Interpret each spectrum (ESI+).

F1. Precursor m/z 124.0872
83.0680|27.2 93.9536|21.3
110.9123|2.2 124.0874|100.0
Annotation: Tentative composition C6H10N3+. A better scan would help confirm this. Retention 464 s.

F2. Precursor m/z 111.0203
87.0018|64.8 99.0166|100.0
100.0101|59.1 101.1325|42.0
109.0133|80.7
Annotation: Tentative composition C2H8O3P+. Some main peaks are unassigned, so the spectrum may be mixed. Retention 468 s.

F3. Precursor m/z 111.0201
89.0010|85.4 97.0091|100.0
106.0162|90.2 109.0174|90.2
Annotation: Likely formula C2H7O3P ([M+H]+, ion C2H8O3P+). Some main peaks are unassigned, so the spectrum may be mixed. Retention 470 s.

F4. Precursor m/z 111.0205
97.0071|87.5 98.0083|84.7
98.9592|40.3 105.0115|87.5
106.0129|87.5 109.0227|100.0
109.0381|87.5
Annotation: Tentative composition C2H8O3P+. A better scan would help confirm this. Some main peaks are unassigned, so the spectrum may be mixed. Retention 471 s.

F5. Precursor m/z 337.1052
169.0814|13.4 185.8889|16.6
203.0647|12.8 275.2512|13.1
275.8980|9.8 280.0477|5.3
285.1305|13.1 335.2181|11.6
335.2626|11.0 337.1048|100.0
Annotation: Tentative composition C18H18NaO5+. Another ion of the same compound would help confirm this. Retention 473 s.

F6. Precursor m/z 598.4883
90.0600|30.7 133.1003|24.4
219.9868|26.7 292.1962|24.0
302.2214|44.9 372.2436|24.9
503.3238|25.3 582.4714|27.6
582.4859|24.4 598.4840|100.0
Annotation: Tentative composition C31H68NO9+. A better scan would help confirm this. Some main peaks are unassigned, so the spectrum may be mixed. Retention 474 s.

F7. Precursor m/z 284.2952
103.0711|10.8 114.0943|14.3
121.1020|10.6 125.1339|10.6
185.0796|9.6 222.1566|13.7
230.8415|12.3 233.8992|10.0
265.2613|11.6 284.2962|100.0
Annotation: Tentative composition C18H38NO+. Retention 481 s.

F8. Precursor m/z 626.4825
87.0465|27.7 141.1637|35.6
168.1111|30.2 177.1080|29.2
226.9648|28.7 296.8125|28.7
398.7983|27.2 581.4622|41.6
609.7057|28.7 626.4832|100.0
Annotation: Precursor loses CH3NO to 581.4622. No confident formula. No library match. Retention 496 s.

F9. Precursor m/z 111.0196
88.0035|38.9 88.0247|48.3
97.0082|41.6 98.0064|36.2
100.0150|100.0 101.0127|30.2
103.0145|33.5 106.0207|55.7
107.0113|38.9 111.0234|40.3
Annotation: Tentative composition C2H8O3P+. A better scan would help confirm this. Some main peaks are unassigned, so the spectrum may be mixed. Retention 502 s.

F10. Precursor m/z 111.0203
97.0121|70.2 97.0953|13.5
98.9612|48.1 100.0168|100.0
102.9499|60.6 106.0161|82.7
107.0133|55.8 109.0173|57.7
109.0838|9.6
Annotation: Tentative composition C2H8O3P+. Some main peaks are unassigned, so the spectrum may be mixed. Retention 503 s.

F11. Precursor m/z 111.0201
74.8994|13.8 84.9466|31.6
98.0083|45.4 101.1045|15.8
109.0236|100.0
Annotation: Tentative composition C2H8O3P+. A better scan would help confirm this. Some main peaks are unassigned, so the spectrum may be mixed. Retention 505 s.

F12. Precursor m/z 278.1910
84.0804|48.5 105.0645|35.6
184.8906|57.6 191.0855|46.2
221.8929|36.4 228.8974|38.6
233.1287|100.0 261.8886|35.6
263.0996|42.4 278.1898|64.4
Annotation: No confident formula. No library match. Retention 506 s.

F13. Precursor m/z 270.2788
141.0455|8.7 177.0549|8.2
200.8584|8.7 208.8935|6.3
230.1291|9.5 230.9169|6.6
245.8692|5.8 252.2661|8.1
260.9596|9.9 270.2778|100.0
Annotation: Tentative composition C17H36NO+. A better scan would help confirm this. Retention 507 s.

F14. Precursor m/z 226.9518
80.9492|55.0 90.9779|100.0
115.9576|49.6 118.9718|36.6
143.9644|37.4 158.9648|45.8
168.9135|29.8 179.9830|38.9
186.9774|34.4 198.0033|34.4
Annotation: Reads as inorganic or metal-containing ion. A better scan would help confirm this. Retention 508 s.

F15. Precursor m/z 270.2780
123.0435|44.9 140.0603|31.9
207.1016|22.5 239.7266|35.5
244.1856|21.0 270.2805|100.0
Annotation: Tentative composition C17H36NO+. A better scan would help confirm this. Some main peaks are unassigned, so the spectrum may be mixed. Retention 509 s.

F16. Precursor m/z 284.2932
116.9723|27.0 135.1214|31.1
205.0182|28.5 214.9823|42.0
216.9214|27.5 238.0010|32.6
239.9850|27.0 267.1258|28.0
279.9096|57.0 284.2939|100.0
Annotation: Composition C18H38NO+; not identified further. A better scan would help confirm this. Some main peaks are unassigned, so the spectrum may be mixed. Retention 522 s.

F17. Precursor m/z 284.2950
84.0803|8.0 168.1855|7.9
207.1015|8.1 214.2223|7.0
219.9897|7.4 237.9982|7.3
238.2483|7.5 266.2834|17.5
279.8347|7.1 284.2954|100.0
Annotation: Precursor loses H2O to 266.2834. Main product ions: 266.2834 C18H36N+, 84.0803 C5H10N+. Composition C18H38NO+; not identified further. Retention 523 s.

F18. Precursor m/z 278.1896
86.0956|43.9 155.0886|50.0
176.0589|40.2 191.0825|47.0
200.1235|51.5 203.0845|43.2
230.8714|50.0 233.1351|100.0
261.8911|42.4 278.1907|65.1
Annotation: Composition C20H24N+; not identified further. Some main peaks are unassigned, so the spectrum may be mixed. Retention 525 s.

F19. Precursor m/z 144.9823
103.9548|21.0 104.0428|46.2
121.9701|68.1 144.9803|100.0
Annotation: Reads as inorganic or metal-containing ion. Retention 526 s.

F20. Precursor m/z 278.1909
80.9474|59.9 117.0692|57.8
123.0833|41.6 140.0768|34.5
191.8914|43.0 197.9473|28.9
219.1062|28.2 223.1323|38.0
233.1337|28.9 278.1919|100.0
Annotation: Precursor loses C2H7N to 233.1337. Tentative composition C20H24N+. A better scan would help confirm this. Some main peaks are unassigned, so the spectrum may be mixed. Retention 530 s.

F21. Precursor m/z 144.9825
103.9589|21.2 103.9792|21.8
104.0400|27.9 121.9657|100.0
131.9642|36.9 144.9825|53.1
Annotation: Tentative composition C5H2N2NaS+. A better scan would help confirm this. Some main peaks are unassigned, so the spectrum may be mixed. Retention 530 s.

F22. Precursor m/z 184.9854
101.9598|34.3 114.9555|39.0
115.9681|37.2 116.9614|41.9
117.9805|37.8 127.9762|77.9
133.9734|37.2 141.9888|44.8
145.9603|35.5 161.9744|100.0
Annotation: Reads as inorganic or metal-containing ion. A better scan would help confirm this. Retention 535 s.

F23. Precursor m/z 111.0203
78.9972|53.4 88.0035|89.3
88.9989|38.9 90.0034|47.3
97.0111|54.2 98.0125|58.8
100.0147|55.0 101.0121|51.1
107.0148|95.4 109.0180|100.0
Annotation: Tentative composition C2H8O3P+. A better scan would help confirm this. Some main peaks are unassigned, so the spectrum may be mixed. Retention 535 s.

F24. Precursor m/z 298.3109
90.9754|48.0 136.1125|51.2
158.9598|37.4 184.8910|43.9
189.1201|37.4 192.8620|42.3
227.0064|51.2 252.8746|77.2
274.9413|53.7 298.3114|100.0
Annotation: Tentative composition C19H40NO+. Some main peaks are unassigned, so the spectrum may be mixed. Retention 536 s.

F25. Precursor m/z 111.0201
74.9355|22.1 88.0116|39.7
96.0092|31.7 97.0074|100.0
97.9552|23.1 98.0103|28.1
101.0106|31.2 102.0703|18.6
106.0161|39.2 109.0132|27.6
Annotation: Tentative composition C2H8O3P+. A better scan would help confirm this. Some main peaks are unassigned, so the spectrum may be mixed. Retention 538 s.

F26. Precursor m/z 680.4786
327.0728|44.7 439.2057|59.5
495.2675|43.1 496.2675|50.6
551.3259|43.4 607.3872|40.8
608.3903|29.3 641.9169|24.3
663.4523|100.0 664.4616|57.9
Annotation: Precursor loses NH3 to 663.4523. Tentative composition C42H67NO4P+. Retention 543 s.

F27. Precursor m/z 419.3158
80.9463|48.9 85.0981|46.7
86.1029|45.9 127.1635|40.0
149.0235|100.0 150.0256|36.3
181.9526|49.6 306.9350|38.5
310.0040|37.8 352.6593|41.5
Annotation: Tentative composition C26H43O4+. Some main peaks are unassigned, so the spectrum may be mixed. Retention 544 s.

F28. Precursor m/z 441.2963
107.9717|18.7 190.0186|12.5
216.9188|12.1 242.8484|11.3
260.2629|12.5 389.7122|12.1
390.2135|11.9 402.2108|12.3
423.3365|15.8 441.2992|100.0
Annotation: Tentative composition C26H42NaO4+. Another ion of the same compound would help confirm this. Some main peaks are unassigned, so the spectrum may be mixed. Retention 545 s.

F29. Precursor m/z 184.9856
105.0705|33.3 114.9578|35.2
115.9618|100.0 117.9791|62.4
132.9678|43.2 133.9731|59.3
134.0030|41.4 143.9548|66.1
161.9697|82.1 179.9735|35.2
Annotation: Reads as inorganic or metal-containing ion. Retention 546 s.

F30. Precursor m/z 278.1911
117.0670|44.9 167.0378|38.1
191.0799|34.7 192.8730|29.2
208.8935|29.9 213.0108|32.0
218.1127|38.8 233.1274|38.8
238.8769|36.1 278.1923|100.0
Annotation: Tentative composition C20H24N+. A better scan would help confirm this. Some main peaks are unassigned, so the spectrum may be mixed. Retention 549 s.

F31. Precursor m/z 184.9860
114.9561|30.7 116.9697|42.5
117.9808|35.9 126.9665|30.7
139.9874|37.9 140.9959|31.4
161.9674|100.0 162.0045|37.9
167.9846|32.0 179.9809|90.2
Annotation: Reads as inorganic or metal-containing ion. A better scan would help confirm this. Retention 554 s.

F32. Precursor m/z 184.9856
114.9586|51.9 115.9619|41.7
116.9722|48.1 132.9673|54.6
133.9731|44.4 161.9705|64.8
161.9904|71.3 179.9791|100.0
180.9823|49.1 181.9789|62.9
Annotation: Reads as inorganic or metal-containing ion. A better scan would help confirm this. Retention 558 s.

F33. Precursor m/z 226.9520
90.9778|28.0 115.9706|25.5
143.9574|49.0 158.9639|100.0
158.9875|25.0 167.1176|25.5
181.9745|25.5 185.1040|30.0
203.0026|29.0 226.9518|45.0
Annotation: Reads as inorganic or metal-containing ion. A better scan would help confirm this. Retention 559 s.

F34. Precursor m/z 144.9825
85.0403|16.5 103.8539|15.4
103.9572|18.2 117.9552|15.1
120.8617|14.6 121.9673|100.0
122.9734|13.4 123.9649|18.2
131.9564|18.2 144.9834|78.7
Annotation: Reads as inorganic or metal-containing ion. Retention 563 s.

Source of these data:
Study organism: Homo sapiens
MS platform: maXis
Preparation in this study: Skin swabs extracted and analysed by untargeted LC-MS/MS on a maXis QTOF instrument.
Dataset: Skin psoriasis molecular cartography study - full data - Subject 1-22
Tags: Skin, Psoriasis
MassIVE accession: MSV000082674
